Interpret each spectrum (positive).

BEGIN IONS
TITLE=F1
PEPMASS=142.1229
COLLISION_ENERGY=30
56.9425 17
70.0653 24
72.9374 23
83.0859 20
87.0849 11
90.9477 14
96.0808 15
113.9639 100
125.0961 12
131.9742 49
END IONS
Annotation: Composition C8H16NO+; not identified further. Much of the strong signal is not assigned to this ion. The spectrum may be mixed. Observed at 14.8 min.

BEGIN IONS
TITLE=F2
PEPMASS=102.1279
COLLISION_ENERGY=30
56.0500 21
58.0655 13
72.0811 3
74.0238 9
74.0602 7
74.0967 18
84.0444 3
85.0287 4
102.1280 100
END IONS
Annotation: C6H16N+; most likely C6H15N as [M+H]+. No structure assigned. The spectrum may be mixed. Observed at 14.8 min.

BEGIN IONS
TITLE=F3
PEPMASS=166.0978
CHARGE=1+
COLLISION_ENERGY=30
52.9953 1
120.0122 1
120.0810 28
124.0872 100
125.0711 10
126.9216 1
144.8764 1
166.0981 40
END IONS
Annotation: C8H12N3O+; most likely C8H11N3O as [M+H]+. No structure assigned. Estimated probability 0.86. Observed at 14.7 min.
Peak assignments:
  124.0872: C6H10N3+ (loss of C2H2O)
  125.0711: C6H9N2O+ (loss of C2H3N)
  166.0981: C8H12N3O+ precursor

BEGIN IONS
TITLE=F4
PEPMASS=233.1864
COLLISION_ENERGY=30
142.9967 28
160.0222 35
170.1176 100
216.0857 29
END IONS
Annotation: Tentative composition C11H25N2O3+. Estimated probability 0.72. Observed at 14.8 min.
Structure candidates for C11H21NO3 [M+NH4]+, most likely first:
  Ethyl 3-(N-butylacetamido)propionate, CCCCN(CCC(=O)OCC)C(C)=O (18%)
  something else (82%)
Peak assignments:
  170.1176: C9H16NO2+ (loss of C2H9NO)

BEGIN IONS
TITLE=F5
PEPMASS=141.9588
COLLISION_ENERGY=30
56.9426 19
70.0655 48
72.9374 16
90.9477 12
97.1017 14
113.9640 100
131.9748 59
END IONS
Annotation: Likely inorganic or metal-containing ion. Estimated probability 0.80. The spectrum may be mixed. Observed at 14.8 min.

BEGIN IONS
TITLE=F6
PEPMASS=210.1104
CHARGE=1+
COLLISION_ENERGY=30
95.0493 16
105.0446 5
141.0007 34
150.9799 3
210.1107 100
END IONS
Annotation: Composition C9H17NNaO3+; not identified further. Another ion of the same compound would help confirm this. Observed at 14.8 min.

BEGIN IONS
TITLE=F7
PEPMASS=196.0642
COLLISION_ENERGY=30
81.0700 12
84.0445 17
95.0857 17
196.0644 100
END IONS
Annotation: C6H14NO4S+; most likely C6H13NO4S as [M+H]+. No structure assigned. A better scan would help confirm this. Estimated probability 0.79. The spectrum may be mixed. Observed at 14.8 min.
Structure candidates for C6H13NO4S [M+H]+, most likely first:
  MES, O=S(=O)(O)CCN1CCOCC1 (10%)
  something else (90%)
Peak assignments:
  81.0700: C6H9+
  84.0445: C4H6NO+
  196.0644: C6H14NO4S+ precursor

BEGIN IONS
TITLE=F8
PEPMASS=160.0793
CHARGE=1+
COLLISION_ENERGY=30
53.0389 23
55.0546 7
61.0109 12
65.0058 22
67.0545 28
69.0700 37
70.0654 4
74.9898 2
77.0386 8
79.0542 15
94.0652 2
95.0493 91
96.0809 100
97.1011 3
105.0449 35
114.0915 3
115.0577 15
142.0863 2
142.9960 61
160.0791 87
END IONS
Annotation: [M+H]+ of C7H13NOS; best candidate, uncertain: 6-methylsulfinylhexanenitrile, C[S+]([O-])CCCCCC#N. Estimated probability 0.52. Observed at 14.8 min.
Structure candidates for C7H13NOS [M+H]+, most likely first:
  6-methylsulfinylhexanenitrile, C[S+]([O-])CCCCCC#N (52%)
  6-(methylthio)hexanenitrile oxide, CSCCCCCC#[N+][O-] (7%)
  something else (41%)
Peak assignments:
  53.0389: C4H5+
  55.0546: C4H7+
  61.0109: C2H5S+ (loss of C5H9NO)
  65.0058: CH5OS+ (loss of C6H9N)
  67.0545: C5H7+ (loss of C2H7NOS)
  69.0700: C5H9+ (loss of C2H5NOS)
  77.0386: C6H5+ (loss of CH9NOS)
  79.0542: C6H7+ (loss of CH7NOS)
  95.0493: C6H7O+ (loss of CH7NS)
  96.0809: C6H10N+ (loss of CH4OS)
  115.0577: C6H11S+ (loss of CH3NO)
  160.0791: C7H14NOS+ precursor

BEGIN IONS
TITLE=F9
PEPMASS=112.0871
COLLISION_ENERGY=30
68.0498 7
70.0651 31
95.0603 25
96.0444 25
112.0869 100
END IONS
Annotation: C5H10N3+; most likely C5H9N3 as [M+H]+. No structure assigned. Estimated probability 0.74. Observed at 14.8 min.
Structure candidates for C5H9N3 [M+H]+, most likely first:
  2,5-dihydropyrrole-1-carboximidamide, N=C(N)N1CC=CC1 (29%)
  5-imino-3,4-dihydro-2H-pyridin-6-amine, N=C1CCCN=C1N (6%)
  something else (65%)
Peak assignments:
  68.0498: C4H6N+ (loss of CH4N2)
  70.0651: C4H8N+ (loss of CH2N2)
  95.0603: C5H7N2+ (loss of NH3)
  112.0869: C5H10N3+ precursor

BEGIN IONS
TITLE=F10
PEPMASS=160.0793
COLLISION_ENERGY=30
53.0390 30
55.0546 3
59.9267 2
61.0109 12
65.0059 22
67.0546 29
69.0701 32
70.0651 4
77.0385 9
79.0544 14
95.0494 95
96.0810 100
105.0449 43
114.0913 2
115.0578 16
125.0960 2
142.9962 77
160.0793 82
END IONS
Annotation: [M+H]+ of C7H13NOS; best candidate, uncertain: 6-methylsulfinylhexanenitrile, C[S+]([O-])CCCCCC#N. Estimated probability 0.52. Observed at 14.8 min.
Structure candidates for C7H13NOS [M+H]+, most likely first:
  6-methylsulfinylhexanenitrile, C[S+]([O-])CCCCCC#N (52%)
  6-(methylthio)hexanenitrile oxide, CSCCCCCC#[N+][O-] (7%)
  something else (41%)
Peak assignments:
  53.0390: C4H5+
  61.0109: C2H5S+ (loss of C5H9NO)
  65.0059: CH5OS+ (loss of C6H9N)
  67.0546: C5H7+ (loss of C2H7NOS)
  69.0701: C5H9+ (loss of C2H5NOS)
  77.0385: C6H5+ (loss of CH9NOS)
  79.0544: C6H7+ (loss of CH7NOS)
  95.0494: C6H7O+ (loss of CH7NS)
  96.0810: C6H10N+ (loss of CH4OS)
  115.0578: C6H11S+ (loss of CH3NO)
  160.0793: C7H14NOS+ precursor

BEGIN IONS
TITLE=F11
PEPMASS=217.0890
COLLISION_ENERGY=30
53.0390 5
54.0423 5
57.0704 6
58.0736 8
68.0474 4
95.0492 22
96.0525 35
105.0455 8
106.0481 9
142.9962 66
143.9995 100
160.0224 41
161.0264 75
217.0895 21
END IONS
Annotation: Probably not a sample metabolite as such: magnesium adduct ion, MgC4H16N3O4Na+. Estimated probability 0.55. Observed at 14.8 min.

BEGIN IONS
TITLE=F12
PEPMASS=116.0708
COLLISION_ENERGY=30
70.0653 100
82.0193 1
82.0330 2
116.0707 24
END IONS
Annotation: C5H10NO2+; most likely C5H9NO2 as [M+H]+. No structure assigned. Likely class: Carboxylic acids and derivatives. Estimated probability 0.78. Observed at 14.8 min.
Structure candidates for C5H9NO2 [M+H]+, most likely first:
  Proline, O=C(O)C1CCCN1 (36%)
  something else (64%)
Peak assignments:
  70.0653: C4H8N+ (loss of CH2O2)
  116.0707: C5H10NO2+ precursor

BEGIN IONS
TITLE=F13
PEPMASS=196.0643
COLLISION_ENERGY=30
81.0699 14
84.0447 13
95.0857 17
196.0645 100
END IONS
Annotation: C6H14NO4S+; most likely C6H13NO4S as [M+H]+. No structure assigned. A better scan would help confirm this. Estimated probability 0.79. The spectrum may be mixed. Observed at 14.8 min.
Structure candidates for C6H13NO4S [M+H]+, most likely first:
  MES, O=S(=O)(O)CCN1CCOCC1 (10%)
  something else (90%)
Peak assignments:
  81.0699: C6H9+
  84.0447: C4H6NO+
  196.0645: C6H14NO4S+ precursor

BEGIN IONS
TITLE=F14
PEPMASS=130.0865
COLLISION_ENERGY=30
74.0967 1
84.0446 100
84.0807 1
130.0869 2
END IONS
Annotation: [M+H]+ of C6H11NO2; best candidate, uncertain: Pipecolic acid, O=C(O)C1CCCCN1. Likely class: Carboxylic acids and derivatives. Estimated probability 0.65. The spectrum may be mixed. Observed at 14.8 min.
Structure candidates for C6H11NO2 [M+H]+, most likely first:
  Pipecolic acid, O=C(O)C1CCCCN1 (65%)
  something else (35%)
Peak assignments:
  84.0446: C4H6NO+ (loss of C2H6O)
  130.0869: C6H12NO2+ precursor

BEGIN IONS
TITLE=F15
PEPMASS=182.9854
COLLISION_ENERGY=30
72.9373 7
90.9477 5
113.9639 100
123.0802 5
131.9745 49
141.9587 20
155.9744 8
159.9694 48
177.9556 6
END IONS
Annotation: Likely inorganic or metal-containing ion. Estimated probability 0.80. Observed at 14.8 min.

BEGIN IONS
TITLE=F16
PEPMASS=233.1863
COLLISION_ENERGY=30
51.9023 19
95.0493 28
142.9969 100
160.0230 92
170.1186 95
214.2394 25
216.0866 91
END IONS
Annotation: Tentative composition C11H25N2O3+. Much of the strong signal is not assigned to this ion. Observed at 14.8 min.

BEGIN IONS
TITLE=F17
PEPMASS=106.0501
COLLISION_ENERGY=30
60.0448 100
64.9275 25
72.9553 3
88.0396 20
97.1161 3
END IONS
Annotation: [M+H]+ of C3H7NO3; best candidate, uncertain: SERINE, NC(CO)C(=O)O. Likely class: Carboxylic acids and derivatives. Estimated probability 0.62. Observed at 14.8 min.
Structure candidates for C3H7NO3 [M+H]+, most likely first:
  SERINE, NC(CO)C(=O)O (62%)
  something else (38%)
Peak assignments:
  60.0448: C2H6NO+ (loss of CH2O2)
  88.0396: C3H6NO2+ (loss of H2O)

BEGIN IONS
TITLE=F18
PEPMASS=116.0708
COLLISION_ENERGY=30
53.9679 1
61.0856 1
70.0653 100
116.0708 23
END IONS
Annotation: C5H10NO2+; most likely C5H9NO2 as [M+H]+. No structure assigned. Likely class: Carboxylic acids and derivatives. Estimated probability 0.78. Observed at 14.7 min.
Structure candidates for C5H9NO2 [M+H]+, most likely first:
  Proline, O=C(O)C1CCCN1 (36%)
  something else (64%)
Peak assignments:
  70.0653: C4H8N+ (loss of CH2O2)
  116.0708: C5H10NO2+ precursor

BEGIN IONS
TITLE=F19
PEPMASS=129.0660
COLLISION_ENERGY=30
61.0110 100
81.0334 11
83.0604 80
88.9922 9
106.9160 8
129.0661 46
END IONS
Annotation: C5H9N2O2+; most likely C5H8N2O2 as [M+H]+. No structure assigned. Observed at 14.8 min.

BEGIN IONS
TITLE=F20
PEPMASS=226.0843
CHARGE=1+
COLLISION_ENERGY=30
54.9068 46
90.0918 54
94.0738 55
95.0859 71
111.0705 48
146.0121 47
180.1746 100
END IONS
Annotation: Composition C9H17KNO3+; not identified further. Another ion of the same compound would help confirm this. Observed at 14.8 min.

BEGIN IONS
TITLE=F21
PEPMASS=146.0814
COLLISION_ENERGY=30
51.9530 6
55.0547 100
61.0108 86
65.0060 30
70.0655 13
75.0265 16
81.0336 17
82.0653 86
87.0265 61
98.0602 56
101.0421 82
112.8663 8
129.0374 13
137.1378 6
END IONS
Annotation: [M+H]+ of C6H11NO3; a weak lead is N-Isobutyrylglycine, CC(C)C(=O)NCC(=O)O or something close to it. The spectrum may be mixed. Observed at 14.8 min.

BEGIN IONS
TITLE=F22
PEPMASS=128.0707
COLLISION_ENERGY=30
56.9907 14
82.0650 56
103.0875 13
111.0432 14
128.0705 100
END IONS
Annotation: C6H10NO2+; most likely C6H9NO2 as [M+H]+. No structure assigned. Likely class: Carboxylic acids and derivatives. Estimated probability 0.82. Observed at 14.8 min.
Structure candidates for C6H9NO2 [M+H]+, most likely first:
  2,3,4,5-tetrahydropyridine-2-carboxylic acid, O=C(O)C1CCCC=N1 (14%)
  4-Methylene-proline, C=C1CNC(C(=O)O)C1 (6%)
  2-amino-3(cis),5-hexadienoic acid, C=CC=CC(N)C(=O)O (4%)
  something else (76%)
Peak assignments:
  82.0650: C5H8N+ (loss of CH2O2)
  111.0432: C6H7O2+ (loss of NH3)
  128.0705: C6H10NO2+ precursor

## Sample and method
Source: Arabidopsis thaliana
Instrument: Thermo Q Exactive HF hybrid Orbitrap
Sample: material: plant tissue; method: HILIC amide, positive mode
Project: Arabidopsis Nit1 knockout metabolomics
